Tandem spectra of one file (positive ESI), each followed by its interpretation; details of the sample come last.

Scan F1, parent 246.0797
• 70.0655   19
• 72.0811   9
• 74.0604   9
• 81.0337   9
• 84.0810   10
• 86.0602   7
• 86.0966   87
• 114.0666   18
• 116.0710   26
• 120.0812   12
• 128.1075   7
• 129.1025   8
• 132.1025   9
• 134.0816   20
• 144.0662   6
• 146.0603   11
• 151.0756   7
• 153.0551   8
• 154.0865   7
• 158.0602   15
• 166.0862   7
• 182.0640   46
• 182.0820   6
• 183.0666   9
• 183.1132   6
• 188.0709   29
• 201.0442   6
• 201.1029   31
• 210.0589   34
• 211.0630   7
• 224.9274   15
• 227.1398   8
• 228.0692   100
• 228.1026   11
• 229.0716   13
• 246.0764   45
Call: Best ion formula, uncertain: C10H16NO4S+. (p = 0.54). tR 1.0 min.

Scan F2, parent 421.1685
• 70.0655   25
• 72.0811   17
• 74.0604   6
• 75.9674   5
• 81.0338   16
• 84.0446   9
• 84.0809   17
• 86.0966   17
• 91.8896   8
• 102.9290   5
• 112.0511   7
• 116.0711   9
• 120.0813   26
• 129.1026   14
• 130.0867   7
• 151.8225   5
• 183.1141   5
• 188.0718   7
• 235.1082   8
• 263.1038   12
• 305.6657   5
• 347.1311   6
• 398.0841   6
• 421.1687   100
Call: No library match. Ranked ion formulas (unconfirmed): C14H25N6O9+ 0.23. Fragments with one fitting formula: 120.0813 C8H10N+, 86.0966 C5H12N+, 84.0809 C5H10N+, 72.0811 C4H10N+, 70.0655 C4H8N+. tR 1.1 min.

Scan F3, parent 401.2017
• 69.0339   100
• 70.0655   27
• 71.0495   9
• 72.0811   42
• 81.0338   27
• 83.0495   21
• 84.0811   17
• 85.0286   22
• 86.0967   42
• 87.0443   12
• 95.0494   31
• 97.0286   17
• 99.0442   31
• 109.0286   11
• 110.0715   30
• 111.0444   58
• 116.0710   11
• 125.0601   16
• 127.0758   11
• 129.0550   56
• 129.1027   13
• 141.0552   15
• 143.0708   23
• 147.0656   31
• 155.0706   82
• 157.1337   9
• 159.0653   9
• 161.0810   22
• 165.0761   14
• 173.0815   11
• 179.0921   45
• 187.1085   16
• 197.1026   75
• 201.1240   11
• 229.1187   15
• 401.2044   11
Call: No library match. Formula: undetermined. Fragments with one fitting formula: 155.0706 C8H11O3+, 129.0550 C6H9O3+, 111.0444 C6H7O2+, 86.0967 C5H12N+, 69.0339 C4H5O+. tR 1.1 min.

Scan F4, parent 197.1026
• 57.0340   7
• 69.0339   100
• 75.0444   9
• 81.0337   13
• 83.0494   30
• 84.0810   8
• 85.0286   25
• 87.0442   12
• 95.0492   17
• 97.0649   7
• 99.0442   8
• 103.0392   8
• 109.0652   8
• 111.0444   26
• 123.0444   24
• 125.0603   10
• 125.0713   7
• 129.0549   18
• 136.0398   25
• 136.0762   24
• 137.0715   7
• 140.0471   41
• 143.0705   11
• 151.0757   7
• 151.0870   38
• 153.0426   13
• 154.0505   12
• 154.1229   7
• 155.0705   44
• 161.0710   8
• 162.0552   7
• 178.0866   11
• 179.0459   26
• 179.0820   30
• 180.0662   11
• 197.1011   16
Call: Best ion formula, uncertain: C7H17O6+. tR 1.1 min.

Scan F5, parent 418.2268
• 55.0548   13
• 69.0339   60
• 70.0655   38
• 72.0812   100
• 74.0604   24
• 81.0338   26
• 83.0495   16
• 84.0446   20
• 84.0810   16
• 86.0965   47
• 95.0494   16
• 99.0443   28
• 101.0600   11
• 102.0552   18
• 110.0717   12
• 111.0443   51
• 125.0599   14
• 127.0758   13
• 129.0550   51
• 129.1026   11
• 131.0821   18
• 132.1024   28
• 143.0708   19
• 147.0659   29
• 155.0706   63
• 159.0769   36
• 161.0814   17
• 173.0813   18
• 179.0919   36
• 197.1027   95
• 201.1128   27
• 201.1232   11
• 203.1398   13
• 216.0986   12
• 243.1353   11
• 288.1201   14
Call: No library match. Ranked ion formulas (unconfirmed): C20H36NO6S+ 0.17. Fragments with one fitting formula: 155.0706 C8H11O3+, 129.0550 C6H9O3+, 111.0443 C6H7O2+, 72.0812 C4H10N+, 69.0339 C4H5O+. tR 1.1 min.

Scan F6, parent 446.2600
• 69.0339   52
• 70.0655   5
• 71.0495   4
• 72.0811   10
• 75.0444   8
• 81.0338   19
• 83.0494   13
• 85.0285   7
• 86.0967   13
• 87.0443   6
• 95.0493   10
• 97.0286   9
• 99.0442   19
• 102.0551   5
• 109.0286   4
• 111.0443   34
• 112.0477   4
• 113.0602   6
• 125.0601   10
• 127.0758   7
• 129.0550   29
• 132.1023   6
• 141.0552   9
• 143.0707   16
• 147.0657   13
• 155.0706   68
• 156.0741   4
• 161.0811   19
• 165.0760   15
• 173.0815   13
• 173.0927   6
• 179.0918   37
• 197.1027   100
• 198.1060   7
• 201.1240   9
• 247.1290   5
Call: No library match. Ranked ion formulas (unconfirmed): C18H40NO11+ 0.38. Fragments with one fitting formula: 155.0706 C8H11O3+, 129.0550 C6H9O3+, 111.0443 C6H7O2+, 99.0442 C5H7O2+, 69.0339 C4H5O+. tR 1.1 min.

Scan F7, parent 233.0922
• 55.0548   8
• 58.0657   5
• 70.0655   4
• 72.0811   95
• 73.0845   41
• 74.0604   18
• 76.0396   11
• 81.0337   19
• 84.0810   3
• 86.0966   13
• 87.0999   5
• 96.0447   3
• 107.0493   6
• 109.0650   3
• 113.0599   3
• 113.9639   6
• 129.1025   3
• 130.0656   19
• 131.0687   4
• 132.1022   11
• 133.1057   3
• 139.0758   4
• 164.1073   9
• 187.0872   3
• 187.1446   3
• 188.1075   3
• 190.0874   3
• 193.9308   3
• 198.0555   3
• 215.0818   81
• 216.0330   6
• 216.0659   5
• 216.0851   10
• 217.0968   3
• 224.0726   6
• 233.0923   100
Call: Ion C12H13N2O3+, likely [M+H]+ of C12H12N2O3; structure open. tR 1.2 min.

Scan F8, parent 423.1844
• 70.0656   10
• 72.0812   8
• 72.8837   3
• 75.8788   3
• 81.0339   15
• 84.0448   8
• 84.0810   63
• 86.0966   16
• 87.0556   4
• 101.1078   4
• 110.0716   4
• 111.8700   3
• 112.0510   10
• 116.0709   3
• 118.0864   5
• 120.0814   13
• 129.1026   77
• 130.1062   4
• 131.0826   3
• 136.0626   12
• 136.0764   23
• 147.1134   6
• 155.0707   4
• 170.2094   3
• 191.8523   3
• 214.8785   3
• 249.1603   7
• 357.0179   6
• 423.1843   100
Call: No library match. Formula: undetermined. Fragments with one fitting formula: 136.0764 C8H10NO+, 129.1026 C6H13N2O+, 86.0966 C5H12N+, 84.0810 C5H10N+, 81.0339 C5H5O+. tR 1.2 min.

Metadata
Organism or sample type: Homo sapiens
Mass spectrometer: Q Exactive
Preparation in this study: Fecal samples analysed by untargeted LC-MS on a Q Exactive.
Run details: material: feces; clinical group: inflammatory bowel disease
Data set: IBD Stool Samples Metabolomics
